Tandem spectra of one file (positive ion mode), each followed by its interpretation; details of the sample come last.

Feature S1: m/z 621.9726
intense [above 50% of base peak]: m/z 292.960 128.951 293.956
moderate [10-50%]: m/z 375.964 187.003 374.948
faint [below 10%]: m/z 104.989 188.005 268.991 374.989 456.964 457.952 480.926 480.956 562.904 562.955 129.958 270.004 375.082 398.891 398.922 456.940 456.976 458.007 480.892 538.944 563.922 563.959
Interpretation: Reads as inorganic or metal-containing ion. Confidence 0.65. Retention time: 5.4 min.

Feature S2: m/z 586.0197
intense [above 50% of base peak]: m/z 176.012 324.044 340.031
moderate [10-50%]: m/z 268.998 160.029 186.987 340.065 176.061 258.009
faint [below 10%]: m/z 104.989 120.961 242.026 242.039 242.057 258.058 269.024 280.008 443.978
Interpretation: No confident match or formula. Retention time: 5.1 min.

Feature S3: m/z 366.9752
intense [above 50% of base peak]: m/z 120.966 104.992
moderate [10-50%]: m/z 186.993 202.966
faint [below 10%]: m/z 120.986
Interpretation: Probably not a sample metabolite as such: salt cluster ion, C6H12O10PNa4+. Confidence 0.93. Retention time: 5.4 min.

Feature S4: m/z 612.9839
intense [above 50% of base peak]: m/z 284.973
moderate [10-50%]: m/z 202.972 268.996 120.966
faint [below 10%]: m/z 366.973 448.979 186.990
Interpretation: Reads as inorganic or metal-containing ion. Confidence 0.80. Retention time: 5.4 min.

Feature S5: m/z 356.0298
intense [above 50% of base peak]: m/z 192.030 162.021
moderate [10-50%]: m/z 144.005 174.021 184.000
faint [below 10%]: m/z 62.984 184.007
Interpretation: Candidate ion formulas, none certain: C14H11N3NaO5S+ (score 0.11, explains 100%). Retention time: 5.2 min.

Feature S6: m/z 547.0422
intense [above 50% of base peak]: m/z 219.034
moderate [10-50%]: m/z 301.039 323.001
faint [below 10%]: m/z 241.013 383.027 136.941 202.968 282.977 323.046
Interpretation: Candidate ion formulas, none certain: C16H19O21+ (score 0.22, explains 94%). Retention time: 5.4 min.

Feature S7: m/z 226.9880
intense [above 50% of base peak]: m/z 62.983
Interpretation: Probably not a sample metabolite as such: salt cluster ion, C4H7O5Na4+. Confidence 0.97. Retention time: 5.4 min.

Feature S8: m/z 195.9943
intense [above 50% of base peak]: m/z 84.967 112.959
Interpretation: Reads as inorganic or metal-containing ion. Confidence 0.80. Retention time: 5.2 min.

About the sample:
Organism: Homo sapiens
Instrument: ABI Sciex 6600 TripleTOF
This injection: strain: PLC/PRF/5 (PLC) hepatocellular carcinoma cell line; genotype: circLARP2 knockout; material: Cultured cells; chromatography: HILIC; ACQUITY UPLC BEH Amide (100 x 2.1mm,1.7um)
Title: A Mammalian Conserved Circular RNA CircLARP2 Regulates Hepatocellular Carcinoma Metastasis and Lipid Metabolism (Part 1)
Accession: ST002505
